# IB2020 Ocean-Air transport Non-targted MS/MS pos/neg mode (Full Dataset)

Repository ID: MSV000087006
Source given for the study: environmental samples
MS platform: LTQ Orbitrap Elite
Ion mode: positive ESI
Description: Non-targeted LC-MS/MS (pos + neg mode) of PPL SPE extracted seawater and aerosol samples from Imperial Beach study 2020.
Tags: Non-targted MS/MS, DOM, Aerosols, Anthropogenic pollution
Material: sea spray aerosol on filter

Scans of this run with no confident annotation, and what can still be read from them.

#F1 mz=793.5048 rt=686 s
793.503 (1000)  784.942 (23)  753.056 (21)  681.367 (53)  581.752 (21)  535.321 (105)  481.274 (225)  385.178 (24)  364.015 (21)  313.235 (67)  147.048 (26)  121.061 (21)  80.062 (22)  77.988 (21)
Likely formula C42H74O12 ([M+Na]+, ion C42H74NaO12+). This ion alone may not settle the call. (p = 0.72).
Assigned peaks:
m/z 121.061 C6H10NaO+
m/z 385.178 C26H25O3+
m/z 481.274 C24H42NaO8+
m/z 535.321 C28H48NaO8+
m/z 793.503 C42H74NaO12+ (precursor)

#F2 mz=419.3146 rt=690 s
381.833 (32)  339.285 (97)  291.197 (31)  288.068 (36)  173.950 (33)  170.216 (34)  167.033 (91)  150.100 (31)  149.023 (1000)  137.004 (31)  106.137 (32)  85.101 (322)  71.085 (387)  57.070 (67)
Tentative formulas, best first: C26H43O4+, score 0.52. Top candidate: [M+H]+ of C26H42O4. Under C26H43O4+: fragments: 167.033 C8H7O4+, 149.023 C8H5O3+, 85.101 C6H13+, 71.085 C5H11+, 57.070 C4H9+.

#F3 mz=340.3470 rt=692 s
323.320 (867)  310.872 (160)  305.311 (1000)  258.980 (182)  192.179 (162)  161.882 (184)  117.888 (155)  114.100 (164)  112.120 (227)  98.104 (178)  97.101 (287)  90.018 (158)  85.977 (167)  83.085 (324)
Ion formula probably C22H44NO+. What was isolated is the M+2 isotope of that ion.

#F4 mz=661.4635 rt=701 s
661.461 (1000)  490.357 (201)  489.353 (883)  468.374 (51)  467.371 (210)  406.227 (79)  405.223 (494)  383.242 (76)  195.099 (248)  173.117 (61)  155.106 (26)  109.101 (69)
Ion formula probably C37H66NaO8+.
Assigned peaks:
m/z 109.101 C8H13+
m/z 173.117 C9H17O3+
m/z 195.099 C9H16NaO3+
m/z 383.242 C21H35O6+
m/z 405.223 C21H34NaO6+
m/z 467.371 C28H51O5+ (loss of C9H15NaO3)
m/z 489.353 C28H50NaO5+ (loss of C9H16O3)
m/z 661.461 C37H66NaO8+ (precursor)

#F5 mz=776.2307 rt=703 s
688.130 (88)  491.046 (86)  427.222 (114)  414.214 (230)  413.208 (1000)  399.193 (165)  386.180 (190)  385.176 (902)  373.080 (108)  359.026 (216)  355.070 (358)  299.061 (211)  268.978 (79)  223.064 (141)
Likely siloxane background ion. A better scan would help confirm this. (p = 0.93)

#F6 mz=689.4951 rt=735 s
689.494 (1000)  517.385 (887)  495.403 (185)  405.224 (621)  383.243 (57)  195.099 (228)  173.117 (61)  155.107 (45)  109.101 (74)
Ion formula probably C39H70NaO8+.
Assigned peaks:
m/z 109.101 C8H13+
m/z 155.107 C9H15O2+
m/z 173.117 C9H17O3+
m/z 195.099 C9H16NaO3+
m/z 405.224 C21H34NaO6+
m/z 495.403 C30H55O5+ (loss of C9H15NaO3)
m/z 689.494 C39H70NaO8+ (precursor)

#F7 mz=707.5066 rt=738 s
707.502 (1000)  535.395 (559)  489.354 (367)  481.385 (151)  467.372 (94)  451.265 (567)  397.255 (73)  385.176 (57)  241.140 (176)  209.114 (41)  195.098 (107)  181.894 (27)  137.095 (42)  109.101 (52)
Likely formula C39H72O9 ([M+Na]+, ion C39H72NaO9+). Likely class: Glycerolipids. (p = 0.82).
Assigned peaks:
m/z 109.101 C8H13+
m/z 137.095 C9H13O+
m/z 195.098 C9H16NaO3+
m/z 209.114 C10H18NaO3+
m/z 241.140 C11H22NaO4+
m/z 397.255 C20H38NaO6+
m/z 451.265 C23H40NaO7+
m/z 467.372 C28H51O5+
m/z 481.385 C27H54NaO5+
m/z 489.354 C28H50NaO5+
m/z 535.395 C30H56NaO6+ (loss of C9H16O3)
m/z 707.502 C39H72NaO9+ (precursor)

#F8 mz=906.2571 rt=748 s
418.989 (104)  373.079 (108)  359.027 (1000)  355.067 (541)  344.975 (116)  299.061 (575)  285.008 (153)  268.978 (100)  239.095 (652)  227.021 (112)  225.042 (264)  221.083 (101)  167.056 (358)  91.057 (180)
Likely siloxane background ion. (p = 0.95)

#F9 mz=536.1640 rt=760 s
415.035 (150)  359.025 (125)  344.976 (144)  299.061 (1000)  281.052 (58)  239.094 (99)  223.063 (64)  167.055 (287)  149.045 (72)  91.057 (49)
Likely siloxane background ion. (p = 0.95)

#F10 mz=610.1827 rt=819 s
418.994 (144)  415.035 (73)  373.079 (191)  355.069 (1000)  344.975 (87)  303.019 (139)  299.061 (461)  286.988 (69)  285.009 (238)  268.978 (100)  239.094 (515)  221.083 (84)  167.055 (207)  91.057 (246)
Likely siloxane background ion. (p = 0.95)

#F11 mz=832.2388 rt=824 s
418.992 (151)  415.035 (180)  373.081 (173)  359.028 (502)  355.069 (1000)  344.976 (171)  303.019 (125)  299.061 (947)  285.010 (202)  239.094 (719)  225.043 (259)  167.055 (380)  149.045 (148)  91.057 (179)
Likely siloxane background ion. (p = 0.95)

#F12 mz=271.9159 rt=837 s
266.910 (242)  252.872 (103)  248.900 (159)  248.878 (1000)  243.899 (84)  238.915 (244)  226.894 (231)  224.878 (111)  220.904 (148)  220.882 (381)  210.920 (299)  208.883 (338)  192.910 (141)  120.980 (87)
Likely inorganic or metal-containing ion. (p = 0.80)

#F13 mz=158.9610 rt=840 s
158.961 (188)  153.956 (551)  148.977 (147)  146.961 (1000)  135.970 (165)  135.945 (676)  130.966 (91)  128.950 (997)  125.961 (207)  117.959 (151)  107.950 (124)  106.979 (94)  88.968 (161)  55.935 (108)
Likely inorganic or metal-containing ion. (p = 0.80)

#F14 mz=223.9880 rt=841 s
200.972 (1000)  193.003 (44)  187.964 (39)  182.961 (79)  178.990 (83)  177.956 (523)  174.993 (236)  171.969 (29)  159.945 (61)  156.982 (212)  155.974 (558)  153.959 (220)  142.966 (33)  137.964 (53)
Likely inorganic or metal-containing ion. (p = 0.80)

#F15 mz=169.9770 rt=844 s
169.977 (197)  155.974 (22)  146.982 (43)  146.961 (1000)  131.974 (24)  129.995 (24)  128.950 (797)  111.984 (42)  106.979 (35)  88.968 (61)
Likely inorganic or metal-containing ion. (p = 0.80)
